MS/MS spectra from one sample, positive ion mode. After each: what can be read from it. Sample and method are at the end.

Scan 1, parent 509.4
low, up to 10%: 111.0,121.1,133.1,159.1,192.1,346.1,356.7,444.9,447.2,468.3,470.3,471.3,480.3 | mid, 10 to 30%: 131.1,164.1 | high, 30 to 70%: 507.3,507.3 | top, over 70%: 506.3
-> Ion formula probably C27H57O8+. A better scan would help confirm this. Retention time: 6.7 min.

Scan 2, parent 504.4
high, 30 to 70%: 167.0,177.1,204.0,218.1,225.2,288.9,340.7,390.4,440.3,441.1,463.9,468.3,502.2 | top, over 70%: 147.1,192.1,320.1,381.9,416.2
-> Ion formula probably C25H55NNaO7+. This ion alone may not settle the call. Retention time: 6.9 min.

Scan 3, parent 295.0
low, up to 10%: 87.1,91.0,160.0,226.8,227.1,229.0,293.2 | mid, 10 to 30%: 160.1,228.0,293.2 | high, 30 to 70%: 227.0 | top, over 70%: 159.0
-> Reads as inorganic or metal-containing ion. Retention time: 12.5 min.

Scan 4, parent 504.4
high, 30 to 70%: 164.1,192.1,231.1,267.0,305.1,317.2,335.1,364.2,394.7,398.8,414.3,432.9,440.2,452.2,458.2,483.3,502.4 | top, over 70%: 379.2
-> Ion formula probably C25H55NNaO7+. This ion alone may not settle the call. Retention time: 6.9 min.

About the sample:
Species: Cyanobacteria
Mass spectrometer: maXis
Preparation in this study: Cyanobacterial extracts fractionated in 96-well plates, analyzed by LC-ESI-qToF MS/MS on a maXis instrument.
Method: LC-ESI-qToF MS/MS, maXis
Data set: Cyanobacteria
